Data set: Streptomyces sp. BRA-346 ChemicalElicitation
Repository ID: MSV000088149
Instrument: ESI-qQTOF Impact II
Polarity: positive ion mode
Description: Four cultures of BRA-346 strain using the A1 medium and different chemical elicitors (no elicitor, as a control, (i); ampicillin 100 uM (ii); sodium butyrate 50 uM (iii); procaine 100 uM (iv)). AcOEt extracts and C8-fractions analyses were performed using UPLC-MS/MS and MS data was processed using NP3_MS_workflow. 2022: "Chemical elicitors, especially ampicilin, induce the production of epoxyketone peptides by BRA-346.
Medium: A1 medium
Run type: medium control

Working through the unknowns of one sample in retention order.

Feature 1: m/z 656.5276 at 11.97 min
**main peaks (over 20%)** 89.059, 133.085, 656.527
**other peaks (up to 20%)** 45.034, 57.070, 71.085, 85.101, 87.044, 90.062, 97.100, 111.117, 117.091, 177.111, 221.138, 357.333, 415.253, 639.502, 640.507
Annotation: Tentatively CCCCCCCCCCCCCCCCOCCOCCOCCOCCOCCOCCOCCOCCOCCO or a related isomer (C34H70O10, [M+NH4]+). Class: Organooxygen compounds.
Peak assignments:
- 45.034: C2H5O+
- 71.085: C5H11+
- 85.101: C6H13+
- 87.044: C4H7O2+
- 97.100: C7H13+
- 117.091: C6H13O2+
- 639.502: C34H71O10+ (loss of NH3)
- 656.527: C34H74NO10+ precursor
Possible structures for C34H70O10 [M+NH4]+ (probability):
- CCCCCCCCCCCCCCCCOCCOCCOCCOCCOCCOCCOCCOCCOCCO, p=0.66
- something else, p=0.34

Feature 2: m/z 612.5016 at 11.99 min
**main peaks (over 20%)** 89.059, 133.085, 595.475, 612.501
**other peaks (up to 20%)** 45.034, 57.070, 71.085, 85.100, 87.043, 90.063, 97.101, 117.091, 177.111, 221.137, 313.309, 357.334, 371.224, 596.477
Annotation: Tentatively CCCCCCCCCCCCCCCCOCCOCCOCCOCCOCCOCCOCCOCCO or a related isomer (C32H66O9, [M+NH4]+). Class: Organooxygen compounds.
Peak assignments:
- 45.034: C2H5O+
- 71.085: C5H11+
- 85.100: C6H13+
- 87.043: C4H7O2+
- 97.101: C7H13+
- 117.091: C6H13O2+
- 313.309: C20H41O2+
- 371.224: C16H35O9+
- 595.475: C32H67O9+ (loss of NH3)
- 612.501: C32H70NO9+ precursor
Possible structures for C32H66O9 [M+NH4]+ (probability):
- CCCCCCCCCCCCCCCCOCCOCCOCCOCCOCCOCCOCCOCCO, p=0.52
- something else, p=0.48

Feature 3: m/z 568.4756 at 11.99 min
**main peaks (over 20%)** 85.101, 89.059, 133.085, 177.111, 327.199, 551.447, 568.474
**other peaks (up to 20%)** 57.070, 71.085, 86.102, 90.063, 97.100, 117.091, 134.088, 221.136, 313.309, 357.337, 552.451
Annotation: Tentatively CCCCCCCCCCCCCCCCOCCOCCOCCOCCOCCOCCOCCO or a related isomer (C30H62O8, [M+NH4]+). Class: Organooxygen compounds.
Peak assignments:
- 57.070: C4H9+
- 71.085: C5H11+
- 85.101: C6H13+
- 97.100: C7H13+
- 117.091: C6H13O2+
- 327.199: C14H31O8+
- 551.447: C30H63O8+ (loss of NH3)
- 568.474: C30H66NO8+ precursor
Possible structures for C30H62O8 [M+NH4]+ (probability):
- CCCCCCCCCCCCCCCCOCCOCCOCCOCCOCCOCCOCCO, p=0.68
- something else, p=0.32

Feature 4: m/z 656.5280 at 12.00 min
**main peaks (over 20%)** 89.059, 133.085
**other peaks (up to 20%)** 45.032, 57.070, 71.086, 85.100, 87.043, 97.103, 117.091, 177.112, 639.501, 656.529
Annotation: Tentatively CCCCCCCCCCCCCCCCOCCOCCOCCOCCOCCOCCOCCOCCOCCO or a related isomer (C34H70O10, [M+NH4]+). Class: Organooxygen compounds.
Peak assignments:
- 45.032: C2H5O+
- 57.070: C4H9+
- 71.086: C5H11+
- 85.100: C6H13+
- 87.043: C4H7O2+
- 117.091: C6H13O2+
- 639.501: C34H71O10+ (loss of NH3)
- 656.529: C34H74NO10+ precursor
Possible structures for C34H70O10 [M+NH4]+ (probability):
- CCCCCCCCCCCCCCCCOCCOCCOCCOCCOCCOCCOCCOCCOCCO, p=0.70
- something else, p=0.30

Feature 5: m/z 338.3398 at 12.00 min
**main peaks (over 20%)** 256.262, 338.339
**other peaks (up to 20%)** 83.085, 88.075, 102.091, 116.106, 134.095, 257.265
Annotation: [M+H]+ of C22H43NO; probably N-cyclohexylhexadecanamide, CCCCCCCCCCCCCCCC(=O)NC1CCCCC1 or a near isomer. Class: Fatty Acyls.
Peak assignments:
- 88.075: C4H10NO+
- 102.091: C5H12NO+
- 256.262: C16H34NO+ (loss of C6H10)
- 338.339: C22H44NO+ precursor
Possible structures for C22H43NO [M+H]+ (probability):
- N-cyclohexylhexadecanamide, CCCCCCCCCCCCCCCC(=O)NC1CCCCC1, p=0.75
- something else, p=0.25

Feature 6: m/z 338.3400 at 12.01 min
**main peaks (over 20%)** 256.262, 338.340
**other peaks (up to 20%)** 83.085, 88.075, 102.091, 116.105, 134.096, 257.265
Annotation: [M+H]+ of C22H43NO; probably N-cyclohexylhexadecanamide, CCCCCCCCCCCCCCCC(=O)NC1CCCCC1 or a near isomer.
Peak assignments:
- 88.075: C4H10NO+
- 102.091: C5H12NO+
- 256.262: C16H34NO+ (loss of C6H10)
- 338.340: C22H44NO+ precursor
Possible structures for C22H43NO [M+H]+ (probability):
- N-cyclohexylhexadecanamide, CCCCCCCCCCCCCCCC(=O)NC1CCCCC1, p=0.75
- something else, p=0.25

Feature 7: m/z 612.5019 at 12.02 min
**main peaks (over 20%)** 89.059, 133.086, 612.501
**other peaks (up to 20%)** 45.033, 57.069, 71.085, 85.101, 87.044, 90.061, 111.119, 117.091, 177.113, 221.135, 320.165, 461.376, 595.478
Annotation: Tentatively CCCCCCCCCCCCCCCCOCCOCCOCCOCCOCCOCCOCCOCCO or a related isomer (C32H66O9, [M+NH4]+). Class: Organooxygen compounds.
Peak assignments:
- 45.033: C2H5O+
- 57.069: C4H9+
- 71.085: C5H11+
- 85.101: C6H13+
- 87.044: C4H7O2+
- 117.091: C6H13O2+
- 595.478: C32H67O9+ (loss of NH3)
- 612.501: C32H70NO9+ precursor
Possible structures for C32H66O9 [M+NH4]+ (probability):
- CCCCCCCCCCCCCCCCOCCOCCOCCOCCOCCOCCOCCOCCO, p=0.52
- something else, p=0.48

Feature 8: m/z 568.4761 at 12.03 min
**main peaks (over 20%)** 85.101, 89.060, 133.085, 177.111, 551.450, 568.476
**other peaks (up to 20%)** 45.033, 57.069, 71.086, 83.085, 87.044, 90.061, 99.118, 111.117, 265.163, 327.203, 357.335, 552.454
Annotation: Tentatively CCCCCCCCCCCCCCCCOCCOCCOCCOCCOCCOCCOCCO or a related isomer (C30H62O8, [M+NH4]+). Class: Organooxygen compounds.
Peak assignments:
- 45.033: C2H5O+
- 57.069: C4H9+
- 71.086: C5H11+
- 83.085: C6H11+
- 85.101: C6H13+
- 87.044: C4H7O2+
- 111.117: C8H15+
- 265.163: C12H25O6+
- 551.450: C30H63O8+ (loss of NH3)
- 568.476: C30H66NO8+ precursor
Possible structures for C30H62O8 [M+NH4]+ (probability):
- CCCCCCCCCCCCCCCCOCCOCCOCCOCCOCCOCCOCCO, p=0.68
- something else, p=0.32

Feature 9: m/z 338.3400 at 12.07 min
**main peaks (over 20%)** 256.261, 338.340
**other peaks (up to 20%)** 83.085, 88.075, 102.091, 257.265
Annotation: [M+H]+ of C22H43NO; probably N-cyclohexylhexadecanamide, CCCCCCCCCCCCCCCC(=O)NC1CCCCC1 or a near isomer. Class: Fatty Acyls.
Peak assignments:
- 88.075: C4H10NO+
- 102.091: C5H12NO+
- 256.261: C16H34NO+ (loss of C6H10)
- 338.340: C22H44NO+ precursor
Possible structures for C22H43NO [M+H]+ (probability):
- N-cyclohexylhexadecanamide, CCCCCCCCCCCCCCCC(=O)NC1CCCCC1, p=0.75
- something else, p=0.25

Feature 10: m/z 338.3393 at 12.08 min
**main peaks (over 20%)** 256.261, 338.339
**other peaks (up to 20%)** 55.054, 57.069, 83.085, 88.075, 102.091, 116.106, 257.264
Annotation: [M+H]+ of C22H43NO; probably N-cyclohexylhexadecanamide, CCCCCCCCCCCCCCCC(=O)NC1CCCCC1 or a near isomer. Class: Fatty Acyls.
Peak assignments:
- 88.075: C4H10NO+
- 102.091: C5H12NO+
- 256.261: C16H34NO+ (loss of C6H10)
- 338.339: C22H44NO+ precursor
Possible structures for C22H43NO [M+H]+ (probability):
- N-cyclohexylhexadecanamide, CCCCCCCCCCCCCCCC(=O)NC1CCCCC1, p=0.75
- something else, p=0.25

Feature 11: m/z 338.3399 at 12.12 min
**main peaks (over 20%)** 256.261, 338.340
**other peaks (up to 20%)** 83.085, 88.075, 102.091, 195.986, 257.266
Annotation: [M+H]+ of C22H43NO; probably N-cyclohexylhexadecanamide, CCCCCCCCCCCCCCCC(=O)NC1CCCCC1 or a near isomer. Class: Fatty Acyls.
Peak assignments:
- 83.085: C6H11+
- 88.075: C4H10NO+
- 102.091: C5H12NO+
- 256.261: C16H34NO+ (loss of C6H10)
- 338.340: C22H44NO+ precursor
Possible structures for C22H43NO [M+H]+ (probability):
- N-cyclohexylhexadecanamide, CCCCCCCCCCCCCCCC(=O)NC1CCCCC1, p=0.75
- something else, p=0.25

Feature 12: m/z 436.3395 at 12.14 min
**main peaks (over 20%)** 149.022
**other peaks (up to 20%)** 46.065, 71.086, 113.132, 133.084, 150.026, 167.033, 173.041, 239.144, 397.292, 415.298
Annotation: Likely formula C26H42O4 ([M+NH4]+, ion C26H46NO4+). Class: Benzene and substituted derivatives.
Peak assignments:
- 113.132: C8H17+
- 149.022: C8H5O3+
- 167.033: C8H7O4+
Possible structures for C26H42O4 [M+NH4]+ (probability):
- Dinonyl phthalate, CCCCCCCCCOC(=O)c1ccccc1C(=O)OCCCCCCCCC, p=0.10
- dinonan-2-yl benzene-1,3-dicarboxylate, CCCCCCCC(C)OC(=O)c1cccc(C(=O)OC(C)CCCCCCC)c1, p=0.03
- Di(2,6-dimethyl-4-heptyl) phthalate, CC(C)CC(CC(C)C)OC(=O)c1ccccc1C(=O)OC(CC(C)C)CC(C)C, p=0.03
- something else, p=0.84

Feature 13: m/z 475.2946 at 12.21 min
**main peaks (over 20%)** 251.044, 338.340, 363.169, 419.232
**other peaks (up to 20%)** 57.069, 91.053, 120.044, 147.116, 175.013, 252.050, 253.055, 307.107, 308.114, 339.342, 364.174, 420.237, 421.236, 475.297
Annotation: Likely formula C28H43O4P ([M+H]+, ion C28H44O4P+). Class: Organic phosphoric acids and derivatives.
Peak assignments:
- 251.044: C12H12O4P+
- 307.107: C16H20O4P+
- 363.169: C20H28O4P+
- 419.232: C24H36O4P+ (loss of C4H8)
- 475.297: C28H44O4P+ precursor
Possible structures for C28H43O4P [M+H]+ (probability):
- bis(2,4-ditert-butylphenyl) hydrogen phosphate, CC(C)(C)c1ccc(OP(=O)(O)Oc2ccc(C(C)(C)C)cc2C(C)(C)C)c(C(C)(C)C)c1, p=0.30
- bis(2,6-ditert-butylphenyl) hydrogen phosphate, CC(C)(C)c1cccc(C(C)(C)C)c1OP(=O)(O)Oc1c(C(C)(C)C)cccc1C(C)(C)C, p=0.07
- CC(C)(C)CC(C)(C)c1ccc(OP(=O)(O)Oc2ccc(C(C)(C)CC(C)(C)C)cc2)cc1, p=0.04
- bis(3,5-ditert-butylphenyl) hydrogen phosphate, CC(C)(C)c1cc(OP(=O)(O)Oc2cc(C(C)(C)C)cc(C(C)(C)C)c2)cc(C(C)(C)C)c1, p=0.03
- something else, p=0.56

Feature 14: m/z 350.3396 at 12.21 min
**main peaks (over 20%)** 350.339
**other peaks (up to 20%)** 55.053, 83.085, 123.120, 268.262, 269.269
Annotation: Ion formula probably C23H44NO+.
Peak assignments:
- 55.053: C4H7+
- 83.085: C6H11+
- 268.262: C17H34NO+ (loss of C6H10)
- 350.339: C23H44NO+ precursor
Possible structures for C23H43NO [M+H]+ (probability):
- N,N-dicyclohexylundecanamide, CCCCCCCCCCC(=O)N(C1CCCCC1)C1CCCCC1, p=0.14
- something else, p=0.86

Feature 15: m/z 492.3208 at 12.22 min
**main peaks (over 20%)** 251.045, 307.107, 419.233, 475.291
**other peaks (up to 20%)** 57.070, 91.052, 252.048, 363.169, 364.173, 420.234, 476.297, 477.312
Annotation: [M+NH4]+ of C28H43O4P; best candidate, uncertain: bis(2,4-ditert-butylphenyl) hydrogen phosphate, CC(C)(C)c1ccc(OP(=O)(O)Oc2ccc(C(C)(C)C)cc2C(C)(C)C)c(C(C)(C)C)c1.
Peak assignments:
- 57.070: C4H9+
- 251.045: C12H12O4P+
- 307.107: C16H20O4P+
- 363.169: C20H28O4P+
- 419.233: C24H36O4P+ (loss of C4H11N)
- 475.291: C28H44O4P+ (loss of NH3)
Possible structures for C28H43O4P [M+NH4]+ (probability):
- bis(2,4-ditert-butylphenyl) hydrogen phosphate, CC(C)(C)c1ccc(OP(=O)(O)Oc2ccc(C(C)(C)C)cc2C(C)(C)C)c(C(C)(C)C)c1, p=0.61
- bis(2,6-ditert-butylphenyl) hydrogen phosphate, CC(C)(C)c1cccc(C(C)(C)C)c1OP(=O)(O)Oc1c(C(C)(C)C)cccc1C(C)(C)C, p=0.04
- bis(3,5-ditert-butylphenyl) hydrogen phosphate, CC(C)(C)c1cc(OP(=O)(O)Oc2cc(C(C)(C)C)cc(C(C)(C)C)c2)cc(C(C)(C)C)c1, p=0.03
- something else, p=0.32

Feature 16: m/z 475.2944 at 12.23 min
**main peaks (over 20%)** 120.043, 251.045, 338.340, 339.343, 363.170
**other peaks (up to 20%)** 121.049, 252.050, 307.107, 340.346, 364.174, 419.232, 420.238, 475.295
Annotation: Likely formula C28H43O4P ([M+H]+, ion C28H44O4P+). Much of the strong signal is not assigned to this ion.

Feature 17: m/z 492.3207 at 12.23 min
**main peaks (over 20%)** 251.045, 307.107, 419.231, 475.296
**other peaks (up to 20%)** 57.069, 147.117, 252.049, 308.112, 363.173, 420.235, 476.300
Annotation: [M+NH4]+ of C28H43O4P; best candidate, uncertain: bis(2,4-ditert-butylphenyl) hydrogen phosphate, CC(C)(C)c1ccc(OP(=O)(O)Oc2ccc(C(C)(C)C)cc2C(C)(C)C)c(C(C)(C)C)c1.
Peak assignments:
- 57.069: C4H9+
- 251.045: C12H12O4P+
- 307.107: C16H20O4P+
- 363.173: C20H28O4P+
- 419.231: C24H36O4P+ (loss of C4H11N)
- 475.296: C28H44O4P+ (loss of NH3)
Possible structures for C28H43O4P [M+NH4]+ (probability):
- bis(2,4-ditert-butylphenyl) hydrogen phosphate, CC(C)(C)c1ccc(OP(=O)(O)Oc2ccc(C(C)(C)C)cc2C(C)(C)C)c(C(C)(C)C)c1, p=0.61
- bis(2,6-ditert-butylphenyl) hydrogen phosphate, CC(C)(C)c1cccc(C(C)(C)C)c1OP(=O)(O)Oc1c(C(C)(C)C)cccc1C(C)(C)C, p=0.04
- bis(3,5-ditert-butylphenyl) hydrogen phosphate, CC(C)(C)c1cc(OP(=O)(O)Oc2cc(C(C)(C)C)cc(C(C)(C)C)c2)cc(C(C)(C)C)c1, p=0.03
- something else, p=0.32

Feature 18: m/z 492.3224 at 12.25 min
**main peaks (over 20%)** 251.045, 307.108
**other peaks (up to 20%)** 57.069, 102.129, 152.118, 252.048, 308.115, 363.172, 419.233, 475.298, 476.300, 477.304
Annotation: [M+NH4]+ of C28H43O4P; best candidate, uncertain: bis(2,4-ditert-butylphenyl) hydrogen phosphate, CC(C)(C)c1ccc(OP(=O)(O)Oc2ccc(C(C)(C)C)cc2C(C)(C)C)c(C(C)(C)C)c1. Class: Organic phosphoric acids and derivatives.
Peak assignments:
- 251.045: C12H12O4P+
- 307.108: C16H20O4P+
- 363.172: C20H28O4P+
- 419.233: C24H36O4P+ (loss of C4H11N)
- 475.298: C28H44O4P+ (loss of NH3)
Possible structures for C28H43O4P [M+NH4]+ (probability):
- bis(2,4-ditert-butylphenyl) hydrogen phosphate, CC(C)(C)c1ccc(OP(=O)(O)Oc2ccc(C(C)(C)C)cc2C(C)(C)C)c(C(C)(C)C)c1, p=0.61
- bis(2,6-ditert-butylphenyl) hydrogen phosphate, CC(C)(C)c1cccc(C(C)(C)C)c1OP(=O)(O)Oc1c(C(C)(C)C)cccc1C(C)(C)C, p=0.04
- bis(3,5-ditert-butylphenyl) hydrogen phosphate, CC(C)(C)c1cc(OP(=O)(O)Oc2cc(C(C)(C)C)cc(C(C)(C)C)c2)cc(C(C)(C)C)c1, p=0.03
- something else, p=0.32

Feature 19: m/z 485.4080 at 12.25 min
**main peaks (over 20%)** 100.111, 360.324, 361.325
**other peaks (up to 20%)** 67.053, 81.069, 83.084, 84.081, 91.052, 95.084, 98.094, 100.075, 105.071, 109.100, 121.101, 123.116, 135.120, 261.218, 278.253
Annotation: Candidate ion formulas, none certain: C31H53N2O2+ (71% of fragment height). Top candidate: [M+H]+ of C31H52N2O2. Assuming C31H53N2O2+: peaks explained: 360.324 C24H42NO+, 109.100 C8H13+, 100.111 C6H14N+, 95.084 C7H11+, 81.069 C6H9+.

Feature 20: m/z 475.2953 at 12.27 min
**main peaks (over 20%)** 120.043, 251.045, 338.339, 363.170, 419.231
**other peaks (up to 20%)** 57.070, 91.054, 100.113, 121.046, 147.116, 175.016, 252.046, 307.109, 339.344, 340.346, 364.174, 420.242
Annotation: Likely formula C28H43O4P ([M+H]+, ion C28H44O4P+).
Peak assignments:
- 57.070: C4H9+
- 251.045: C12H12O4P+
- 307.109: C16H20O4P+
- 363.170: C20H28O4P+
- 419.231: C24H36O4P+ (loss of C4H8)
Possible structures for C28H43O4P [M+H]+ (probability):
- bis(2,4-ditert-butylphenyl) hydrogen phosphate, CC(C)(C)c1ccc(OP(=O)(O)Oc2ccc(C(C)(C)C)cc2C(C)(C)C)c(C(C)(C)C)c1, p=0.35
- CC(C)(C)CC(C)(C)c1ccc(OP(=O)(O)Oc2ccc(C(C)(C)CC(C)(C)C)cc2)cc1, p=0.05
- something else, p=0.60

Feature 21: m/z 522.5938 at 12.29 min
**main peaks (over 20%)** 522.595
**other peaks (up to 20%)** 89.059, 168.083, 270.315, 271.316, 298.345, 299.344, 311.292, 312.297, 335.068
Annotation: Ion formula probably C36H76N+.

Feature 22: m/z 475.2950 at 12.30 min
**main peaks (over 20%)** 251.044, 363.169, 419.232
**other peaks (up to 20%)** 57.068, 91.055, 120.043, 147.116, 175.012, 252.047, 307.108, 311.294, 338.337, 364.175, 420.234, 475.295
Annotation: Likely formula C28H43O4P ([M+H]+, ion C28H44O4P+). Class: Organic phosphoric acids and derivatives.
Peak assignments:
- 251.044: C12H12O4P+
- 307.108: C16H20O4P+
- 363.169: C20H28O4P+
- 419.232: C24H36O4P+ (loss of C4H8)
- 475.295: C28H44O4P+ precursor
Possible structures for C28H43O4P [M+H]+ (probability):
- bis(2,4-ditert-butylphenyl) hydrogen phosphate, CC(C)(C)c1ccc(OP(=O)(O)Oc2ccc(C(C)(C)C)cc2C(C)(C)C)c(C(C)(C)C)c1, p=0.30
- bis(2,6-ditert-butylphenyl) hydrogen phosphate, CC(C)(C)c1cccc(C(C)(C)C)c1OP(=O)(O)Oc1c(C(C)(C)C)cccc1C(C)(C)C, p=0.07
- CC(C)(C)CC(C)(C)c1ccc(OP(=O)(O)Oc2ccc(C(C)(C)CC(C)(C)C)cc2)cc1, p=0.04
- bis(3,5-ditert-butylphenyl) hydrogen phosphate, CC(C)(C)c1cc(OP(=O)(O)Oc2cc(C(C)(C)C)cc(C(C)(C)C)c2)cc(C(C)(C)C)c1, p=0.03
- something else, p=0.56

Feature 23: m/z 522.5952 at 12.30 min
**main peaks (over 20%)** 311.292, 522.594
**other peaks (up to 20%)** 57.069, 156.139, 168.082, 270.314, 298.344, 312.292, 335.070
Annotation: Ion formula probably C36H76N+.

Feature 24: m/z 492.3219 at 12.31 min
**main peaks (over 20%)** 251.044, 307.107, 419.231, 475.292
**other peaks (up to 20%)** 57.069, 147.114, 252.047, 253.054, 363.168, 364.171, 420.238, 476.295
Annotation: [M+NH4]+ of C28H43O4P; best candidate, uncertain: bis(2,4-ditert-butylphenyl) hydrogen phosphate, CC(C)(C)c1ccc(OP(=O)(O)Oc2ccc(C(C)(C)C)cc2C(C)(C)C)c(C(C)(C)C)c1. Class: Organic phosphoric acids and derivatives.
Peak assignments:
- 251.044: C12H12O4P+
- 307.107: C16H20O4P+
- 363.168: C20H28O4P+
- 419.231: C24H36O4P+ (loss of C4H11N)
- 475.292: C28H44O4P+ (loss of NH3)
Possible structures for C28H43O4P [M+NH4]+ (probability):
- bis(2,4-ditert-butylphenyl) hydrogen phosphate, CC(C)(C)c1ccc(OP(=O)(O)Oc2ccc(C(C)(C)C)cc2C(C)(C)C)c(C(C)(C)C)c1, p=0.61
- bis(2,6-ditert-butylphenyl) hydrogen phosphate, CC(C)(C)c1cccc(C(C)(C)C)c1OP(=O)(O)Oc1c(C(C)(C)C)cccc1C(C)(C)C, p=0.04
- bis(3,5-ditert-butylphenyl) hydrogen phosphate, CC(C)(C)c1cc(OP(=O)(O)Oc2cc(C(C)(C)C)cc(C(C)(C)C)c2)cc(C(C)(C)C)c1, p=0.03
- something else, p=0.32

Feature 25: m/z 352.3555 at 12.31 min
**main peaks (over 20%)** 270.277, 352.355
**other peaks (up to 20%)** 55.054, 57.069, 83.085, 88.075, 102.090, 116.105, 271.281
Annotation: Tentatively N-cyclohexylheptadecanamide, CCCCCCCCCCCCCCCCC(=O)NC1CCCCC1 or a related isomer (C23H45NO, [M+H]+).
Peak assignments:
- 88.075: C4H10NO+
- 102.090: C5H12NO+
- 270.277: C17H36NO+ (loss of C6H10)
- 352.355: C23H46NO+ precursor
Possible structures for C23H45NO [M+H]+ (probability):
- N-cyclohexylheptadecanamide, CCCCCCCCCCCCCCCCC(=O)NC1CCCCC1, p=0.68
- something else, p=0.32
